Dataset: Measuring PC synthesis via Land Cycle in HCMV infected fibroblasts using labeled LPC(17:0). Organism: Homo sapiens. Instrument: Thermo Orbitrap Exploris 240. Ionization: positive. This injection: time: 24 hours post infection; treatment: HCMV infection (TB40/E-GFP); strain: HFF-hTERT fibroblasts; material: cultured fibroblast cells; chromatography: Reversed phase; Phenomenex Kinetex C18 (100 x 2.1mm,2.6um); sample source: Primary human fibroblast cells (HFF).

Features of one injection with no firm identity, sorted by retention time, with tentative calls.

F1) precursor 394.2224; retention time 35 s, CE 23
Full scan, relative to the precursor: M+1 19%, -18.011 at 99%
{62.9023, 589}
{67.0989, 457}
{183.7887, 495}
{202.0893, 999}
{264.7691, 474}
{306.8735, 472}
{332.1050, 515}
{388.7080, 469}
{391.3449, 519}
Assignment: Tentative composition C21H32NO6+. Another ion of the same compound would help confirm this. Much of the strong signal is not assigned to this ion.

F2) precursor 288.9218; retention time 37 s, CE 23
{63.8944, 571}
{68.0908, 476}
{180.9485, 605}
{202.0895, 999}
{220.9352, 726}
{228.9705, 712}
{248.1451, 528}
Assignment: Likely inorganic or metal-containing ion. This scan alone may not settle the call. Estimated probability 0.78.

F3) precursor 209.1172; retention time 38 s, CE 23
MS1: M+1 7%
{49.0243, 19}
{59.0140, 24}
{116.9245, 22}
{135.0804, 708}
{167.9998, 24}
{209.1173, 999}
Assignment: Ion C12H17O3+, likely [M+H]+ of C12H16O3; structure open. Estimated probability 0.72.
Peak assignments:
  209.1173 precursor
  135.0804 C9H11O+ (C3H6O2 lost)

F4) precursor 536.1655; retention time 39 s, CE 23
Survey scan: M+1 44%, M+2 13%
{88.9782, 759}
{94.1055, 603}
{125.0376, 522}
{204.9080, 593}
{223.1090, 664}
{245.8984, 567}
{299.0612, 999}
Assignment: Likely siloxane background ion. This scan alone may not settle the call. Estimated probability 0.93.

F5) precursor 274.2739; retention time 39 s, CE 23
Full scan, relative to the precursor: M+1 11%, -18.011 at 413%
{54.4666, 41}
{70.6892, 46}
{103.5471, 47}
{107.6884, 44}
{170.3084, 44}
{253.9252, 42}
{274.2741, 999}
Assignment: Tentative composition C16H36NO2+. This scan alone may not settle the call.

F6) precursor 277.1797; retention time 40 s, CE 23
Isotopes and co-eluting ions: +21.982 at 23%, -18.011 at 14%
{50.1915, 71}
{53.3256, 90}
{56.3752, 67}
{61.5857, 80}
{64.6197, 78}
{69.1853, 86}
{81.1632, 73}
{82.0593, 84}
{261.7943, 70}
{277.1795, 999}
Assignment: Composition C17H25O3+; not identified further. This scan alone may not settle the call.

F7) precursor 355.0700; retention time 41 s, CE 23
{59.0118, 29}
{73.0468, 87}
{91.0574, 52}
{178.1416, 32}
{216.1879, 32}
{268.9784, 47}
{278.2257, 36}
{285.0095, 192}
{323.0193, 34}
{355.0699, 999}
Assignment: Likely siloxane background ion. Estimated probability 0.95.

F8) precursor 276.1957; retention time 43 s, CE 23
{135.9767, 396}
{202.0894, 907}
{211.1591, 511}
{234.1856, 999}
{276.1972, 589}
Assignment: Composition C17H26NO2+; not identified further. Much of the strong signal is not assigned to this ion.

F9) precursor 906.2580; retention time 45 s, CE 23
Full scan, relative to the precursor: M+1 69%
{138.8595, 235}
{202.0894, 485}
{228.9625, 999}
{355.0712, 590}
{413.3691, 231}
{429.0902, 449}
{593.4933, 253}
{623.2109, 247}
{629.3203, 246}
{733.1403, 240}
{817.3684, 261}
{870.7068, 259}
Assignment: Likely siloxane background ion. This scan alone may not settle the call. Estimated probability 0.93.

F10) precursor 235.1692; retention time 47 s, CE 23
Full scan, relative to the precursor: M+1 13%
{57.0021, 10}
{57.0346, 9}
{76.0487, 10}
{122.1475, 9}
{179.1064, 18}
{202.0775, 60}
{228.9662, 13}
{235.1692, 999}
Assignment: Tentative composition C15H23O2+.

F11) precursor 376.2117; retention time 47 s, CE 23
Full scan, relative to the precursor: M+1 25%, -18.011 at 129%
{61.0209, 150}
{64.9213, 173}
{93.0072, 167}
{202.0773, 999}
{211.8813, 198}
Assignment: Tentative composition C21H30NO5+. Estimated probability 0.60.
Peak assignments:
  202.0773 C16H10+•
Structure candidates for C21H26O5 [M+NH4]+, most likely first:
  prednisone, CC12C=CC(=O)C=C1CCC1C2C(=O)CC2(C)C1CCC2(O)C(=O)CO 37%
  something else 63%

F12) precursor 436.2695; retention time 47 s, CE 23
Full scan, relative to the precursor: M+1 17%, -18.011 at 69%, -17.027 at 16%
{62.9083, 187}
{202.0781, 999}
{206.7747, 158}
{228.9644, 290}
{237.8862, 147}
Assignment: Tentative composition C24H38NO6+. This scan alone may not settle the call. Estimated probability 0.71.
Peak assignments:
  202.0781 C16H10+•

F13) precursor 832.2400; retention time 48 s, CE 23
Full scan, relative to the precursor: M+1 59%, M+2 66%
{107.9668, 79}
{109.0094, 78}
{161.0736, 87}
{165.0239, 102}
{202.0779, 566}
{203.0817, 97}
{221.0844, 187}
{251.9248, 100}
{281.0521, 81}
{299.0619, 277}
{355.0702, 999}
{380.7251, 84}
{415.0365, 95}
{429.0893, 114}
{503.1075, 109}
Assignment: Likely siloxane background ion. Estimated probability 0.95.

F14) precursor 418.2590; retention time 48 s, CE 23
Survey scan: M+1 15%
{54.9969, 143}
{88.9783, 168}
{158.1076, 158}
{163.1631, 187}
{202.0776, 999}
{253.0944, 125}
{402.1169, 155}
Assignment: Tentative composition C24H36NO5+. Another ion of the same compound would help confirm this. Estimated probability 0.56.
Peak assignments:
  253.0944 C12H15NO5+•
  202.0776 C16H10+•

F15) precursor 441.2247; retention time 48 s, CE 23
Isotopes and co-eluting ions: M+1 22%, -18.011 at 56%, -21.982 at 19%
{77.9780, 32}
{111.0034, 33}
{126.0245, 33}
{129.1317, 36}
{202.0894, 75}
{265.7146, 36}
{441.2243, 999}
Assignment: Tentative composition C24H34NaO6+. Another ion of the same compound would help confirm this.

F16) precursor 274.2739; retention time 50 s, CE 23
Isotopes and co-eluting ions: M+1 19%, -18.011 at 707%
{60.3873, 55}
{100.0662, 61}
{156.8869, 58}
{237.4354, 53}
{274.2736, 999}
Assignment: Tentative composition C16H36NO2+. This scan alone may not settle the call.

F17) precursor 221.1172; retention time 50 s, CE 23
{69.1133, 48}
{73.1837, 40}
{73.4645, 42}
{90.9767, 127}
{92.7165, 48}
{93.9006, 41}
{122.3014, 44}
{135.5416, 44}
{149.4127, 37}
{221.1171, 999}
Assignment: Tentative composition C13H17O3+. Possibly formed in the source.

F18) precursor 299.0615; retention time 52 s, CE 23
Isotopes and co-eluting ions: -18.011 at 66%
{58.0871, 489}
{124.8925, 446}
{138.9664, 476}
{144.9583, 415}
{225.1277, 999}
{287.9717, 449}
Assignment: Likely inorganic or metal-containing ion. Estimated probability 0.65.

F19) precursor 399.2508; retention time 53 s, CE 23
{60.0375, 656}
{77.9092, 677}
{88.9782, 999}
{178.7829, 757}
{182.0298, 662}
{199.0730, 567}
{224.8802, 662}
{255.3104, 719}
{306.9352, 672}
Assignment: [M+H]+ of C18H39O7P; best candidate, uncertain: Tri(butoxyethyl)phosphate, CCCCOCCOP(=O)(OCCOCCCC)OCCOCCCC. The spectrum may be mixed.
